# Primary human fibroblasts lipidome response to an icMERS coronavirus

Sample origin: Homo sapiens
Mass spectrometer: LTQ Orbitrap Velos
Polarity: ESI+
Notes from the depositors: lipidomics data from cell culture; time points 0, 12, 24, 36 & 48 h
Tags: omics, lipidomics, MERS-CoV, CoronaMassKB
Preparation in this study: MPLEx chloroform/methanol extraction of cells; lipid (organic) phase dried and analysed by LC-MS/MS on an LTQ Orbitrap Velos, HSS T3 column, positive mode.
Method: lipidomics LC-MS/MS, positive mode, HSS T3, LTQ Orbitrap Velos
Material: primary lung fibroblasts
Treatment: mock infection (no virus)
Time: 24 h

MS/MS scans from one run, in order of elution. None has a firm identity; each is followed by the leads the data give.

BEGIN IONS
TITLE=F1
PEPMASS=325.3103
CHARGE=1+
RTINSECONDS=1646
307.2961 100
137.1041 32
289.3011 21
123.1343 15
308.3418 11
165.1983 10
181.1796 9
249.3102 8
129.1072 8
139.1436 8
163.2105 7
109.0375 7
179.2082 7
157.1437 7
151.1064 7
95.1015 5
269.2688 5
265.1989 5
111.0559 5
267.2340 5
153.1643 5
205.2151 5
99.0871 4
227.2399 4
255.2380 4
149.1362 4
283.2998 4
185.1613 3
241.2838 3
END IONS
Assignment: Composition C21H41O2+; not identified further. A better scan would help confirm this.

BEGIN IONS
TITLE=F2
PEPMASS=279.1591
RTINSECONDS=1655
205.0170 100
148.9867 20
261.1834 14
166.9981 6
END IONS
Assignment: Composition C16H23O4+; not identified further. A better scan would help confirm this. Some main peaks are unassigned, so the spectrum may be mixed.

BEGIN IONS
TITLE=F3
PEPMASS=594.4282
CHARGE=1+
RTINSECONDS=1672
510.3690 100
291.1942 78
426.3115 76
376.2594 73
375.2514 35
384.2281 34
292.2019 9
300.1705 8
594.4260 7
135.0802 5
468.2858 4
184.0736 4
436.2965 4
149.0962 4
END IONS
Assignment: Candidate ion formulas, none certain: C34H61NO5P+ (96% of fragment height). Top candidate: [M+H]+ of C34H60NO5P. If C34H61NO5P+: peaks explained: 510.3690 C29H53NO4P+, 468.2858 C25H43NO5P+, 436.2965 C25H43NO3P+, 426.3115 C24H45NO3P+, 384.2281 C20H35NO4P+, 376.2594 C19H39NO4P+, 184.0736 C5H15NO4P+, 135.0802 C9H11O+.

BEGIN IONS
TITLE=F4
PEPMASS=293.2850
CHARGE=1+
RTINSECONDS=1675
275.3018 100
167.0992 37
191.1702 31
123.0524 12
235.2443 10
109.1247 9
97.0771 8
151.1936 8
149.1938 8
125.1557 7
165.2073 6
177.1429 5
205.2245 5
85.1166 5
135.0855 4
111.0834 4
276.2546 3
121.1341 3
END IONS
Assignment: Composition C20H37O+; not identified further. A better scan would help confirm this. Some main peaks are unassigned, so the spectrum may be mixed.

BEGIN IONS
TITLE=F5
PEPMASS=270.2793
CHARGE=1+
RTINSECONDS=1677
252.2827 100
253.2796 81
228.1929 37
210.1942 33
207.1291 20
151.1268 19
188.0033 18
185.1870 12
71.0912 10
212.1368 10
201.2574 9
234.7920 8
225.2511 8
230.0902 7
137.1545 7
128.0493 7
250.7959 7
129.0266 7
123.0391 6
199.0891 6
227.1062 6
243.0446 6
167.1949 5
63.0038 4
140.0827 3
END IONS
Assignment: Best ion formula, uncertain: C17H36NO+.

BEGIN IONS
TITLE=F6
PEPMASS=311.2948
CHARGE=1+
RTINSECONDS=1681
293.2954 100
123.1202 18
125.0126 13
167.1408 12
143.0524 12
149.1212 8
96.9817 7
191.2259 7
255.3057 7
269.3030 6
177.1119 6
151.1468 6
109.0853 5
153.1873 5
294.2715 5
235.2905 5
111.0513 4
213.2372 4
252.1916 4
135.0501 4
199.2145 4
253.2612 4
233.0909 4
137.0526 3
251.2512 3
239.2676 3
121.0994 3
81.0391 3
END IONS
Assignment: Best ion formula, uncertain: C20H39O2+. A better scan would help confirm this. Some main peaks are unassigned, so the spectrum may be mixed.

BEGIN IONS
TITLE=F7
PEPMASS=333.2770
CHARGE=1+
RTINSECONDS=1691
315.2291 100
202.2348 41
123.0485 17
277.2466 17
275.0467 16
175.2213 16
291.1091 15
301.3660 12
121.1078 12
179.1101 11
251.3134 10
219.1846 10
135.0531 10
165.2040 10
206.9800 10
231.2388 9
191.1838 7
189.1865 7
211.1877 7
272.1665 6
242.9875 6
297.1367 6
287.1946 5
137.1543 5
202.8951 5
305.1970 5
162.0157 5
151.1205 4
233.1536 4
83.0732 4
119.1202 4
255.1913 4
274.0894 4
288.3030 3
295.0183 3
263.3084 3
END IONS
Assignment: Best ion formula, uncertain: C20H38NaO2+. Another ion of the same compound would help confirm this. Some main peaks are unassigned, so the spectrum may be mixed.

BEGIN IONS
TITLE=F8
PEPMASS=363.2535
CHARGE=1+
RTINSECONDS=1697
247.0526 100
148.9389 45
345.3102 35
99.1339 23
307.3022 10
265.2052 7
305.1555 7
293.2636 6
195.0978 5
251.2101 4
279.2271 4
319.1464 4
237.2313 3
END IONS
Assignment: Composition C22H35O4+; not identified further. A better scan would help confirm this. Some main peaks are unassigned, so the spectrum may be mixed.

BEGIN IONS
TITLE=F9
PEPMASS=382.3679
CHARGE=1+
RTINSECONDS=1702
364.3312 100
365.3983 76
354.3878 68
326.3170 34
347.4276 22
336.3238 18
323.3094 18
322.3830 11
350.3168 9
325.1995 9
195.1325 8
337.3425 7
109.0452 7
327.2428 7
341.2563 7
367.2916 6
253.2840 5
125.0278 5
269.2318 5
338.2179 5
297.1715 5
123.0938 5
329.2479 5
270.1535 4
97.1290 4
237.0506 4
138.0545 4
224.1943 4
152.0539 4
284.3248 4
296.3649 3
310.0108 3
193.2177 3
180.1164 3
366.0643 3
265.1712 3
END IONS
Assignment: Best ion formula, uncertain: C24H48NO2+. Some main peaks are unassigned, so the spectrum may be mixed.

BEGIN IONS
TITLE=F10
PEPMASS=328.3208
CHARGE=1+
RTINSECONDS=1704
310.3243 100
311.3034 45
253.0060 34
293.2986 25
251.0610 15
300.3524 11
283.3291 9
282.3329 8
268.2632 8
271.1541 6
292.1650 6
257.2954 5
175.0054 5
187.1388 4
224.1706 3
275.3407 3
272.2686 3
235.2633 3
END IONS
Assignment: Best ion formula, uncertain: C20H42NO2+. Some main peaks are unassigned, so the spectrum may be mixed.

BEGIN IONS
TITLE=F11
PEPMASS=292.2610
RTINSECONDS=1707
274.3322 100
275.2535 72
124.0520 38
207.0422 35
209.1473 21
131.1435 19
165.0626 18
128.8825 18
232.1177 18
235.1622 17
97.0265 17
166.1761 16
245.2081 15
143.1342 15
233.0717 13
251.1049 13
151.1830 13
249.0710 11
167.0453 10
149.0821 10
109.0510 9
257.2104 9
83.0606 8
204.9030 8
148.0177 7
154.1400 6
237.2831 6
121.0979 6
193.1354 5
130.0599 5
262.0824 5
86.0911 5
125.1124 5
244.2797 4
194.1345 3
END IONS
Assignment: Small ions: 131.1435 C8H19O+, 83.0606 C4H7N2+.

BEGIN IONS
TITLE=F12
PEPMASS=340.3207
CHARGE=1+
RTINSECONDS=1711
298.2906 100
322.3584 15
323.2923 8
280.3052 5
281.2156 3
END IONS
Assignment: Best ion formula, uncertain: C21H42NO2+. Some main peaks are unassigned, so the spectrum may be mixed.

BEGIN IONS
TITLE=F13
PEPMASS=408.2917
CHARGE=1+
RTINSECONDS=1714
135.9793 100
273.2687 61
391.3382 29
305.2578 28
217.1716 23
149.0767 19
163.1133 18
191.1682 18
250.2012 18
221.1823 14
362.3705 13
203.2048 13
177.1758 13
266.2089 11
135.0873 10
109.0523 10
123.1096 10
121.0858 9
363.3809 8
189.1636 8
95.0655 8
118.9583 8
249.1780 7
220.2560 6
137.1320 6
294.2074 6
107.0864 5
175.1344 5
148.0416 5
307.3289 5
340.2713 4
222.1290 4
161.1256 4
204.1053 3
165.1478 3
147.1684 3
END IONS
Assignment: Composition C24H42NO2S+; not identified further. A better scan would help confirm this. Some main peaks are unassigned, so the spectrum may be mixed.

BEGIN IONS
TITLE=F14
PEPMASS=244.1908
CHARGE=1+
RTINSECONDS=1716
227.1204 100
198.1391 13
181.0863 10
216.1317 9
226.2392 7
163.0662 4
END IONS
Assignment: Composition C13H26NO3+; not identified further. A better scan would help confirm this. Some main peaks are unassigned, so the spectrum may be mixed.

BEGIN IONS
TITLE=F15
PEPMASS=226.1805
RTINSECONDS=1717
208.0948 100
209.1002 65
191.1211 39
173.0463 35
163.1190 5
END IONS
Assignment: Composition C13H24NO2+; not identified further. A better scan would help confirm this. Some main peaks are unassigned, so the spectrum may be mixed.

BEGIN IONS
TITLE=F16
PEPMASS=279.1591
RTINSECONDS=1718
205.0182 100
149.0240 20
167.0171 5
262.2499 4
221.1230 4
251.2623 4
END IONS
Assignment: Best ion formula, uncertain: C16H23O4+. Some main peaks are unassigned, so the spectrum may be mixed.
